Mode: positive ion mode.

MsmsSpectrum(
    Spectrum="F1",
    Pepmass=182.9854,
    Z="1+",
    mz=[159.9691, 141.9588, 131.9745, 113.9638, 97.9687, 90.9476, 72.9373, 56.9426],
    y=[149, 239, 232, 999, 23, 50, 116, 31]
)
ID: Reads as inorganic or metal-containing ion. Observed at 0.8 min.

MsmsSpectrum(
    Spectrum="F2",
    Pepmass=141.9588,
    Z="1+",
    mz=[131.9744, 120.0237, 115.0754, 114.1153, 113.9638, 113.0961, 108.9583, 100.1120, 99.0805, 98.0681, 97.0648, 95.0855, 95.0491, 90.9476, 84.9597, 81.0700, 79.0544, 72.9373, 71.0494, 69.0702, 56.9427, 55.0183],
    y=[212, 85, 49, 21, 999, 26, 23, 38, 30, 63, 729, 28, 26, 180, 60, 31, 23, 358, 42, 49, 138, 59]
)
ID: Likely iron adduct ion: FeC3H4NO2+. Observed at 0.8 min.

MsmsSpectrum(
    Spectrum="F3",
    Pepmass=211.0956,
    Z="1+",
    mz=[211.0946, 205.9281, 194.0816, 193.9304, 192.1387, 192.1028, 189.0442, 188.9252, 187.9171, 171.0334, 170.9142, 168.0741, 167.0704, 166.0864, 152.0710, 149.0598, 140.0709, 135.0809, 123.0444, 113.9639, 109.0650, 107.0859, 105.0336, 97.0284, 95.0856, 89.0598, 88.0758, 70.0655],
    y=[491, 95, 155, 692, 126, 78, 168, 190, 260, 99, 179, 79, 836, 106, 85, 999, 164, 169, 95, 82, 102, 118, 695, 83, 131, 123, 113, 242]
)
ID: Low-mass fragments fit 167.0704 C9H11O3+, 166.0864 C9H12NO2+, 152.0710 C8H10NO2+, 140.0709 C7H10NO2+, 135.0809 C9H11O+, 123.0444 C7H7O2+, 109.0650 C7H9O+, 107.0859 C8H11+, 97.0284 C5H5O2+, 95.0856 C7H11+, 89.0598 C4H9O2+, 88.0758 C4H10NO+, 70.0655 C4H8N+. Commonly read as 70.0655 (proline immonium), though other structures fit. Observed at 0.8 min.

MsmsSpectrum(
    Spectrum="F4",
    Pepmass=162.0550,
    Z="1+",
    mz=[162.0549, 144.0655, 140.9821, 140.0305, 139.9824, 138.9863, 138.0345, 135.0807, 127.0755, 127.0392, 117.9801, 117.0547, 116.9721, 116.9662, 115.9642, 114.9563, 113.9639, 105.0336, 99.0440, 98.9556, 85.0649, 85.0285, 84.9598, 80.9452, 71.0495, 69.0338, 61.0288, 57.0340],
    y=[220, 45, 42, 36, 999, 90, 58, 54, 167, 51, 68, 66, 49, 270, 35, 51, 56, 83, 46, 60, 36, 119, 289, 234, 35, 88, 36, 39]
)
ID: Tentative composition C9H8NO2+. Some main peaks are unassigned, so the spectrum may be mixed. Observed at 0.8 min.

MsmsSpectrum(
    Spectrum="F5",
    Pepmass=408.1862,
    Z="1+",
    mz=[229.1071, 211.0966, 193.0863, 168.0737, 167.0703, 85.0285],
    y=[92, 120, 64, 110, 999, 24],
    ion=["C11H17O5+", "C11H15O4+", "C11H13O3+", "", "C9H11O3+", ""]
)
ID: [M+NH4]+ of C17H26O10; a weak lead is COc1cc(CC(O)CO)cc(OC)c1OC1OC(CO)C(O)C(O)C1O or something close to it. Observed at 0.8 min.
Structure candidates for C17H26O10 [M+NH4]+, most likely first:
- 0.53 COc1cc(CC(O)CO)cc(OC)c1OC1OC(CO)C(O)C(O)C1O
- 0.10 Todatriol glucoside, COc1cc(CC(O)COC2OC(CO)C(O)C(O)C2O)cc(O)c1OC
- 0.06 COc1cc(CC(O)COC2OC(CO)C(O)C(O)C2O)cc(OC)c1O
- 0.31 other

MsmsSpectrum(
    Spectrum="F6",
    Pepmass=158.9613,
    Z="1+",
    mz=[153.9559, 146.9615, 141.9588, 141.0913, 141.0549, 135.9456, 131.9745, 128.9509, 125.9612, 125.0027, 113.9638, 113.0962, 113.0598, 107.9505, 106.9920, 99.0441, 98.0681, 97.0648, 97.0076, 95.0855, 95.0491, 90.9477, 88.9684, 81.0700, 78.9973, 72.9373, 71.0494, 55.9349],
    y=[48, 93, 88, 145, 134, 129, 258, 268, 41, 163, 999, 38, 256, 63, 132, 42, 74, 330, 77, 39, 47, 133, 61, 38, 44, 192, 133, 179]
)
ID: Reads as inorganic or metal-containing ion. Observed at 0.8 min.

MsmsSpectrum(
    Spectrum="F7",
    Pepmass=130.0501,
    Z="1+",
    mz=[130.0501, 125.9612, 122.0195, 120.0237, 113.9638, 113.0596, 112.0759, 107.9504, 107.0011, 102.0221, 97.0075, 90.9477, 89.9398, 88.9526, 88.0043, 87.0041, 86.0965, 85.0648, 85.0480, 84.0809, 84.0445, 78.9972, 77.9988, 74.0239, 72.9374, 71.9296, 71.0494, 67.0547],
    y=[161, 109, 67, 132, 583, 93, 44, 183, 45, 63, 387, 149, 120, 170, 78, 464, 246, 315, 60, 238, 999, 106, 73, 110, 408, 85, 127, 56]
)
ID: Likely formula C5H7NO3 ([M+H]+, ion C5H8NO3+). Some main peaks are unassigned, so the spectrum may be mixed. Observed at 0.8 min.

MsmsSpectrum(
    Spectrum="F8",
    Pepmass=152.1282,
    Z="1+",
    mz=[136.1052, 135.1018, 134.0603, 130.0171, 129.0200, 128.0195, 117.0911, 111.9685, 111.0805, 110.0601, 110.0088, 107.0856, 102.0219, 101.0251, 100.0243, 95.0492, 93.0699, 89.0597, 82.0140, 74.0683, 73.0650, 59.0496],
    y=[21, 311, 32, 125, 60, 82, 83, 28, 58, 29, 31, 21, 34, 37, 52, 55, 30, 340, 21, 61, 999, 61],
    ion=["", "C6H15O3+", "", "", "", "", "C6H13O2+", "", "", "", "", "", "", "", "", "", "", "C4H9O2+", "", "", "C4H9O+", "C3H7O+"]
)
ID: [M+NH4]+ of C6H14O3; best candidate, uncertain: 2-(2-Ethoxyethoxy)ethanol, CCOCCOCCO. Likely class: Organooxygen compounds. Observed at 0.8 min.
Structure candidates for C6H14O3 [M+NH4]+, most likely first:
- 0.70 2-(2-Ethoxyethoxy)ethanol, CCOCCOCCO
- 0.30 other

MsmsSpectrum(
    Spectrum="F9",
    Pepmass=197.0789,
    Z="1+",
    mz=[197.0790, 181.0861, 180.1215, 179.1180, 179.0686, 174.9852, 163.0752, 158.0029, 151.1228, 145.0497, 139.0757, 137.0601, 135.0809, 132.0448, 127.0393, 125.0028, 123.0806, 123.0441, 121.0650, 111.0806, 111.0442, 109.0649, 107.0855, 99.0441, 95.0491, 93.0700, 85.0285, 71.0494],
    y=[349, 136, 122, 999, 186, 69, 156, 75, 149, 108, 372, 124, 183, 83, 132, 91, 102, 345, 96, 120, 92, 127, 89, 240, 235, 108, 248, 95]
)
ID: Neutral losses: H2O to 179.0686. Low-mass fragments fit 145.0497 C6H9O4+, 127.0393 C6H7O3+, 123.0441 C7H7O2+, 111.0806 C7H11O+, 107.0855 C8H11+, 99.0441 C5H7O2+, 95.0491 C6H7O+, 85.0285 C4H5O2+, 71.0494 C4H7O+. Observed at 0.8 min.

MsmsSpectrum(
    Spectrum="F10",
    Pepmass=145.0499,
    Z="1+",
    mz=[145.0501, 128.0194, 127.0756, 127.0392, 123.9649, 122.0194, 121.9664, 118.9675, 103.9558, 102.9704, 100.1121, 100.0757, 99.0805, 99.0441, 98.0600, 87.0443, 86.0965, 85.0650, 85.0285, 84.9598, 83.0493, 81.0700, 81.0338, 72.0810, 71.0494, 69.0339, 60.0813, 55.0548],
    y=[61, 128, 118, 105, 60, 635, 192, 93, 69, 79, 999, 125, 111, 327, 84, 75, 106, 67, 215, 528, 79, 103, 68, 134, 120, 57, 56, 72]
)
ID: Neutral losses: H2O to 127.0392, CH2O2 to 99.0441, C2H4O2 to 85.0285, C2H2O3 to 71.0494. Low-mass fragments fit 127.0392 C6H7O3+, 99.0441 C5H7O2+, 87.0443 C4H7O2+, 85.0650 C5H9O+, 85.0285 C4H5O2+, 83.0493 C5H7O+, 81.0338 C5H5O+, 71.0494 C4H7O+, 69.0339 C4H5O+. Commonly read as 85.0285 (the acylcarnitine marker), though other structures fit. Observed at 0.8 min.

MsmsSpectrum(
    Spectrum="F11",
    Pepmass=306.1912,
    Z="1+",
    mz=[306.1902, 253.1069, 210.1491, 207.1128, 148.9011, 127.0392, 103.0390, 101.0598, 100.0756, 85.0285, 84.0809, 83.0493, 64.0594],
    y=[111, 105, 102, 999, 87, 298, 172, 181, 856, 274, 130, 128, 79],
    ion=["C14H28NO6+ precursor", "", "C12H20NO2+", "", "", "C6H7O3+", "C4H7O3+", "C5H9O2+", "C5H10NO+", "C4H5O2+", "C5H10N+", "C5H7O+", ""]
)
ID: Tentative composition C14H28NO6+. A better scan would help confirm this. Observed at 0.8 min.
Structure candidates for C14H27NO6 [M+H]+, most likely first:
- 0.19 amiprilose, CN(C)CCCOC1C(C(O)CO)OC2OC(C)(C)OC21
- 0.81 other

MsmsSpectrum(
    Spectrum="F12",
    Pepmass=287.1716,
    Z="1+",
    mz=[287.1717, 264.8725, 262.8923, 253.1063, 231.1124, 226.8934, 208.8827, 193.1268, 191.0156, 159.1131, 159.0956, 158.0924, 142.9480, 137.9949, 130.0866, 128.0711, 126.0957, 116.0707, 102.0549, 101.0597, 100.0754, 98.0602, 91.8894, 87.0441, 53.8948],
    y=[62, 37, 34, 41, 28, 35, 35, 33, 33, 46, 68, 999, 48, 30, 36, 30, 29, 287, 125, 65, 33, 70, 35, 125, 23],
    ion=["C12H23N4O4+ precursor", "", "", "", "", "", "", "", "", "C7H15N2O2+", "", "C6H12N3O2+", "", "", "", "", "", "C5H10NO2+", "C4H8NO2+", "C5H9O2+", "", "C5H8NO+", "", "C4H7O2+", ""]
)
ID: Likely formula C12H22N4O4 ([M+H]+, ion C12H23N4O4+). Likely class: Carboxylic acids and derivatives. Observed at 0.8 min.

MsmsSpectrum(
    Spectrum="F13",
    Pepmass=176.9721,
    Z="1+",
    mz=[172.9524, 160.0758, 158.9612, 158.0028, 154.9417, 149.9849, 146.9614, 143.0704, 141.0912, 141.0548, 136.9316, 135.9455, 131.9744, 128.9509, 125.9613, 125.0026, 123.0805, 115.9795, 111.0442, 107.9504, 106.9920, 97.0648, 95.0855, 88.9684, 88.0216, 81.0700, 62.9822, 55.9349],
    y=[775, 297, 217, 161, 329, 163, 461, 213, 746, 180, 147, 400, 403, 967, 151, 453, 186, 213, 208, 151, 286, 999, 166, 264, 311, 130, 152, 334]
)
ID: Reads as inorganic or metal-containing ion. Observed at 0.8 min.

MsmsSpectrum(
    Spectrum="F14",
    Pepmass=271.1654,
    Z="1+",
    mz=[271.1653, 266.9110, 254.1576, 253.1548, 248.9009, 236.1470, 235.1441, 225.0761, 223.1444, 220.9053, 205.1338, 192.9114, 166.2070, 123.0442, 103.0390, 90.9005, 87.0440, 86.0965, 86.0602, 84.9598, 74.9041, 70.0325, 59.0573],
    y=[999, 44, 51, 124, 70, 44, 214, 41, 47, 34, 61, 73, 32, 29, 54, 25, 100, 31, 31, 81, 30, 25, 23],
    ion=["C13H23N2O4+ precursor", "", "", "C13H21N2O3+", "", "", "C13H19N2O2+", "", "C12H19N2O2+", "", "C12H17N2O+", "", "", "C7H7O2+", "C4H7O3+", "", "C4H7O2+", "C5H12N+", "C4H8NO+", "", "", "", ""]
)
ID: Likely formula C13H22N2O4 ([M+H]+, ion C13H23N2O4+). A better scan would help confirm this. Observed at 0.9 min.

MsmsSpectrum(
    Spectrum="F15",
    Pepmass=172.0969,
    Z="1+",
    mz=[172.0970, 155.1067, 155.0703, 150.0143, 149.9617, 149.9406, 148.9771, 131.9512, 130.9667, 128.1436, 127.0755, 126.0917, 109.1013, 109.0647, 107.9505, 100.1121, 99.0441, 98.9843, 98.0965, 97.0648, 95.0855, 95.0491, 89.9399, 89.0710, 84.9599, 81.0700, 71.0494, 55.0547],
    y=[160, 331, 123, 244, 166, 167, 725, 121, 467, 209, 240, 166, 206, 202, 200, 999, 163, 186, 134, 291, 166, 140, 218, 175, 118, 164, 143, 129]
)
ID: The ion is C8H14NO3+. Observed at 0.9 min.

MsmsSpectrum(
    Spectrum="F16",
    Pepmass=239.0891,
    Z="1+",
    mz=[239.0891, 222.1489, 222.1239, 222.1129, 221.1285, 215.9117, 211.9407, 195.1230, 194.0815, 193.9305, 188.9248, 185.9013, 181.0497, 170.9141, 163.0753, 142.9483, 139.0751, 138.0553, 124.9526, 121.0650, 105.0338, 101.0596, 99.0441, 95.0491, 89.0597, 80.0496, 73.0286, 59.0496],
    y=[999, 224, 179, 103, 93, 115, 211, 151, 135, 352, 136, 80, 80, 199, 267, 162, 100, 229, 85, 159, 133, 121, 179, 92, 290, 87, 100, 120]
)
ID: The ion is C10H16NaO5+. This ion alone may not settle the call. Observed at 0.9 min.

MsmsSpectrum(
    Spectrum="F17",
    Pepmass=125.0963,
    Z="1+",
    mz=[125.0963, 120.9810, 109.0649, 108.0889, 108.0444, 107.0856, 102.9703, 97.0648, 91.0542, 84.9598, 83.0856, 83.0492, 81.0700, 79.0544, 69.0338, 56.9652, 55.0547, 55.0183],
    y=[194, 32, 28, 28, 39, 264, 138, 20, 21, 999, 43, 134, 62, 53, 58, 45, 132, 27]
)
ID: Likely formula C8H12O ([M+H]+, ion C8H13O+). Some main peaks are unassigned, so the spectrum may be mixed. Observed at 0.9 min.

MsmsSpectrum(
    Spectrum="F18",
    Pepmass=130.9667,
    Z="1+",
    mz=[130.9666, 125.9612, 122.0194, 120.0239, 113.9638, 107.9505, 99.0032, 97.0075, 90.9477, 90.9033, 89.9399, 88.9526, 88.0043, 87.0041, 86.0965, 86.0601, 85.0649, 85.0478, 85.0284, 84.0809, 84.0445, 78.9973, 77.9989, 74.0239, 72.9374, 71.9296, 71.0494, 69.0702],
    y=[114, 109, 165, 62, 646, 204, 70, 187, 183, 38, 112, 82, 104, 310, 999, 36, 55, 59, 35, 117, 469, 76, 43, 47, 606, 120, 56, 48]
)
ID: Likely iron adduct ion: FeC2H5NO2+. Observed at 0.9 min.

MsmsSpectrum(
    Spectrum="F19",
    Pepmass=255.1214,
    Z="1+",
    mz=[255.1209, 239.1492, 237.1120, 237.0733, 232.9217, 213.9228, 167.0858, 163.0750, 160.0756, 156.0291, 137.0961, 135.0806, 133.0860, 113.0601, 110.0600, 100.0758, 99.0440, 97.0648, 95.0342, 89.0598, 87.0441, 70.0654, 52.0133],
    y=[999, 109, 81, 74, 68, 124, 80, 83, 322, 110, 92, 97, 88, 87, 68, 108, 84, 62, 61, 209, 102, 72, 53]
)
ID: Neutral losses: H2O to 237.1120. Low-mass fragments fit 167.0858 C13H11+, 137.0961 C9H13O+, 135.0806 C9H11O+, 133.0860 C6H13O3+, 113.0601 C6H9O2+, 110.0600 C6H8NO+, 100.0758 C5H10NO+, 99.0440 C5H7O2+, 97.0648 C6H9O+, 89.0598 C4H9O2+, 87.0441 C4H7O2+, 70.0654 C4H8N+. Commonly read as 133.0860 (polyethylene glycol unit), 89.0598 (polyethylene glycol unit), 70.0654 (proline immonium), though other structures fit. Observed at 0.9 min.
